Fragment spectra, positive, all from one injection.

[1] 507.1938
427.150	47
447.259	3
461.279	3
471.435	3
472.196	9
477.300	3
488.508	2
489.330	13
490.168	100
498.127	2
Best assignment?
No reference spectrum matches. Formula: undetermined. Mass differences fit NH3 to 490.168. RT 539 s.

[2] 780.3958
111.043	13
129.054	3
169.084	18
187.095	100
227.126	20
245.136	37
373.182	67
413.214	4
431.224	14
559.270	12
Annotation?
Ion C36H62NO17+, likely [M+NH4]+ of C36H58O17; structure open. RT 536 s.
Peaks:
  559.270: C27H43O12+
  431.224: C21H35O9+
  373.182: C18H29O8+
  245.136: C12H21O5+
  227.126: C12H19O4+
  187.095: C9H15O4+
  169.084: C9H13O3+
  111.043: C6H7O2+

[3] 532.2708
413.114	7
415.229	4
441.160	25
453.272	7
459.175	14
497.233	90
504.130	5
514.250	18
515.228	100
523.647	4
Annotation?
Ion formula probably C25H42NO11+. Another ion of the same compound would help confirm this. Some main peaks are unassigned, so the spectrum may be mixed. RT 528 s.

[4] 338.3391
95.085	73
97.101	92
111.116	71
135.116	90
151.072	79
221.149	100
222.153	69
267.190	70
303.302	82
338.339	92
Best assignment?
Composition C22H44NO+; not identified further. RT 472 s.
Peaks:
  338.339: C22H44NO+ precursor
  303.302: C22H39+ loss of H2O + NH3
  135.116: C10H15+
  111.116: C8H15+
  97.101: C7H13+
  95.085: C7H11+

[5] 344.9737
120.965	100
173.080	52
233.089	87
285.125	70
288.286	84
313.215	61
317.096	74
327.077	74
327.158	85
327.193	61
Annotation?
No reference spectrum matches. Formula: undetermined. RT 524 s.

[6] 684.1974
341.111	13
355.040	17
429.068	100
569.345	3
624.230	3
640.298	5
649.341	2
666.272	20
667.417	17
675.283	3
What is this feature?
Reads as siloxane background ion. This scan alone may not settle the call. RT 446 s.

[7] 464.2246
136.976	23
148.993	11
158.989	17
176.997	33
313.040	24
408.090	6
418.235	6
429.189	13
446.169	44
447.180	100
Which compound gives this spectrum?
Ion formula probably C24H34NO8+. This scan alone may not settle the call. Some main peaks are unassigned, so the spectrum may be mixed. RT 538 s.

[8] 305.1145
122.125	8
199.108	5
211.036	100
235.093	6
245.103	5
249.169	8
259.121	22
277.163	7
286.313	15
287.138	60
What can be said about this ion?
Composition C20H17O3+; not identified further. This scan alone may not settle the call. Some main peaks are unassigned, so the spectrum may be mixed. RT 553 s.

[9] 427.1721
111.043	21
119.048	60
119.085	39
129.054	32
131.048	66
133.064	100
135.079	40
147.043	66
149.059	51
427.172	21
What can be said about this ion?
Ion formula probably C24H27O7+. Another ion of the same compound would help confirm this. RT 442 s.
Peaks:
  427.172: C24H27O7+ precursor
  149.059: C9H9O2+
  147.043: C9H7O2+
  135.079: C9H11O+
  133.064: C9H9O+
  131.048: C9H7O+
  129.054: C6H9O3+
  119.085: C9H11+
  119.048: C8H7O+
  111.043: C6H7O2+

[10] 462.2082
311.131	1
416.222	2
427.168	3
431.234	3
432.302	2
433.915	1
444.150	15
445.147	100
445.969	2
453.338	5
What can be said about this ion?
Ion formula probably C24H32NO8+. Another ion of the same compound would help confirm this. Some main peaks are unassigned, so the spectrum may be mixed. RT 463 s.

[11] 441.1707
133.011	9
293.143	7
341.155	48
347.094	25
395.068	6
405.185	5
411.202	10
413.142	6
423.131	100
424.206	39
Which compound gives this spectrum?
Ion formula probably C21H29O10+. This scan alone may not settle the call. Some main peaks are unassigned, so the spectrum may be mixed. RT 534 s.

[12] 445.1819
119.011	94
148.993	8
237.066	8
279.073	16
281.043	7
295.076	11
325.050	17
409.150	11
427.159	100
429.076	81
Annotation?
Composition C24H29O8+; not identified further. This scan alone may not settle the call. Some main peaks are unassigned, so the spectrum may be mixed. RT 462 s.

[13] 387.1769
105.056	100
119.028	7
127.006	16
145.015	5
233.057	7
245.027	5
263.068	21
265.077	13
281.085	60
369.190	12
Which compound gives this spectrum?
Ion formula probably C22H27O6+. This scan alone may not settle the call. Some main peaks are unassigned, so the spectrum may be mixed. RT 568 s.

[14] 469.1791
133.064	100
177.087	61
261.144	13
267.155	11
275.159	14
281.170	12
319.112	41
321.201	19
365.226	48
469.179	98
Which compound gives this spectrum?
Ion formula probably C24H30NaO8+. This scan alone may not settle the call. RT 555 s.
Peaks:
  469.179: C24H30NaO8+ precursor
  319.112: C15H20NaO6+
  275.159: C15H24NaO3+
  267.155: C13H24NaO4+
  261.144: C14H22NaO3+
  177.087: C9H14NaO2+
  133.064: C9H9O+

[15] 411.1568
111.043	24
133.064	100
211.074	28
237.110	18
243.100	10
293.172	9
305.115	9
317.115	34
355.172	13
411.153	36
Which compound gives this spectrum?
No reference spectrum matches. Tentative formulas, best first: C27H23O4+ 0.15. Fragments with one fitting formula: 111.043 C6H7O2+. RT 566 s.

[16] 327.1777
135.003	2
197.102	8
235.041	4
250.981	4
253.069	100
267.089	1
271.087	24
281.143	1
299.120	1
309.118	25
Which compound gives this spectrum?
Ion formula probably C17H27O6+. This scan alone may not settle the call. Some main peaks are unassigned, so the spectrum may be mixed. RT 544 s.

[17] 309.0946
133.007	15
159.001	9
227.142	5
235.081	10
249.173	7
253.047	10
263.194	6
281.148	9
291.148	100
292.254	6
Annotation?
Ion formula probably C15H17O7+. This scan alone may not settle the call. Some main peaks are unassigned, so the spectrum may be mixed. RT 521 s.

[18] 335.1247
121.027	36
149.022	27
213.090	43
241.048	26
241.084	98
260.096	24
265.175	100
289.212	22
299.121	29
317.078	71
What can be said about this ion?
Ion formula probably C21H19O4+. RT 557 s.

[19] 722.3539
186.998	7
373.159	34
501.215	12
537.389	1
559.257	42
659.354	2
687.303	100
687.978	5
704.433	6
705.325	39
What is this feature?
Ion formula probably C33H56NO16+. This scan alone may not settle the call. RT 519 s.

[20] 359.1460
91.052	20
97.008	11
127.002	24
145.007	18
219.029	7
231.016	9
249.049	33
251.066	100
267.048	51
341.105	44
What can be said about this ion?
Ion formula probably C20H23O6+. This scan alone may not settle the call. Some main peaks are unassigned, so the spectrum may be mixed. RT 490 s.

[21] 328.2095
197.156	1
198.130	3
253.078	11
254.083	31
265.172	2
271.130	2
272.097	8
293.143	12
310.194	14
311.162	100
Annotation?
Ion formula probably C17H30NO5+. This scan alone may not settle the call. Some main peaks are unassigned, so the spectrum may be mixed. RT 542 s.

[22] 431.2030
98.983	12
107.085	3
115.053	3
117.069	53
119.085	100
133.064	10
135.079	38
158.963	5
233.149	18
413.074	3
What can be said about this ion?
Ion formula probably C24H31O7+. RT 530 s.
Peaks:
  135.079: C9H11O+
  133.064: C9H9O+
  119.085: C9H11+
  117.069: C9H9+

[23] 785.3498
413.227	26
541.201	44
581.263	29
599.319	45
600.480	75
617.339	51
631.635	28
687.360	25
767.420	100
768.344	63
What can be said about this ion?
Composition C36H58NaO17+; not identified further. This scan alone may not settle the call. RT 551 s.

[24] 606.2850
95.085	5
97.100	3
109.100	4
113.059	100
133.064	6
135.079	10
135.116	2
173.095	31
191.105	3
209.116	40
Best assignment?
Ion C31H44NO11+, likely [M+NH4]+ of C31H40O11; structure open. Likely class: Benzene and substituted derivatives. RT 545 s.
Peaks:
  209.116: C12H17O3+
  173.095: C12H13O+
  135.079: C9H11O+
  133.064: C9H9O+
  113.059: C6H9O2+
  95.085: C7H11+

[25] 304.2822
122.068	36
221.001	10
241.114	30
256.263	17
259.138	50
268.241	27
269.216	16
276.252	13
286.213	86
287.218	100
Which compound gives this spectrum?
Ion formula probably C17H38NO3+. Some main peaks are unassigned, so the spectrum may be mixed. RT 494 s.

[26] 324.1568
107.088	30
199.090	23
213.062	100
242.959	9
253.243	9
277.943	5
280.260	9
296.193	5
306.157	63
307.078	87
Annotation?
Ion formula probably C20H22NO3+. This scan alone may not settle the call. Some main peaks are unassigned, so the spectrum may be mixed. RT 493 s.

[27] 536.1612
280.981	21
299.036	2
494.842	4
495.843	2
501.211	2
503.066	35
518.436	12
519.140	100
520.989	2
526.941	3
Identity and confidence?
Reads as siloxane background ion. This scan alone may not settle the call. RT 450 s.

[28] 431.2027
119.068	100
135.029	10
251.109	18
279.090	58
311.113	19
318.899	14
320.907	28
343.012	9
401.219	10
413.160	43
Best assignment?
Composition C24H31O7+; not identified further. This scan alone may not settle the call. Some main peaks are unassigned, so the spectrum may be mixed. RT 460 s.

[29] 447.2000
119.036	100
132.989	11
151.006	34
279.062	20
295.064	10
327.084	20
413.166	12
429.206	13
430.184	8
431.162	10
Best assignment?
Composition C24H31O8+; not identified further. This scan alone may not settle the call. Some main peaks are unassigned, so the spectrum may be mixed. RT 518 s.

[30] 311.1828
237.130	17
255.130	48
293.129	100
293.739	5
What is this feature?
Ion formula probably C17H27O5+. This scan alone may not settle the call. Some main peaks are unassigned, so the spectrum may be mixed. RT 564 s.

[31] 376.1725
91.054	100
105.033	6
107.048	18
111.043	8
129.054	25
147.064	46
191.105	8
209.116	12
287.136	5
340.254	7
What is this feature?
Ion C20H26NO6+, likely [M+NH4]+ of C20H22O6; structure open. RT 491 s.
Peaks:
  209.116: C12H17O3+
  191.105: C12H15O2+
  147.064: C6H11O4+
  129.054: C6H9O3+
  111.043: C6H7O2+
  107.048: C7H7O+
  105.033: C7H5O+
  91.054: C7H7+
Chance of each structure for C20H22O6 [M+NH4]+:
  OCC(O)C1OC(c2ccccc2)OC2COC(c3ccccc3)OC21, p=0.13
  OC1COC(c2ccccc2)OC1C(O)C1COC(c2ccccc2)O1, p=0.08
  OCC1OC(c2ccccc2)OC2C(CO)OC(c3ccccc3)OC12, p=0.08
  OC(C1COC(c2ccccc2)O1)C(O)C1COC(c2ccccc2)O1, p=0.07
  OC1COC(c2ccccc2)OC(C2COC(c3ccccc3)O2)C1O, p=0.05
  not listed, p=0.59

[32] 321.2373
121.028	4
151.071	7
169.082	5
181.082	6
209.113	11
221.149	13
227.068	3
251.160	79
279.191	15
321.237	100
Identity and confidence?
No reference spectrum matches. Tentative formulas, best first: C18H34NaO3+ 0.12. Mass differences fit C3H6 to 279.191. RT 471 s.

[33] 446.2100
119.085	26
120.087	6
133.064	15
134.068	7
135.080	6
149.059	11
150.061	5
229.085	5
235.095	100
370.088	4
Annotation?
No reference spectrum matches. Formula: undetermined. Fragments with one fitting formula: 135.080 C9H11O+, 119.085 C9H11+. RT 541 s.

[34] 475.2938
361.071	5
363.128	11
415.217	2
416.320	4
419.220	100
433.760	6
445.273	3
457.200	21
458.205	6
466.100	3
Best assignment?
Ion formula probably C28H44O4P+. This scan alone may not settle the call. Some main peaks are unassigned, so the spectrum may be mixed. RT 445 s.

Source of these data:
Organism: Homo sapiens
Acquired on: LTQ Orbitrap Velos
Preparation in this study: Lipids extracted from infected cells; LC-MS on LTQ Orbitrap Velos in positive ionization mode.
This injection: strain: 2B4; method: lipidomics, positive ionization, LTQ Orbitrap Velos; treatment: icSARS-CoV infection; time: 24 h post-infection; material: cells; dose: MOI 5
Study: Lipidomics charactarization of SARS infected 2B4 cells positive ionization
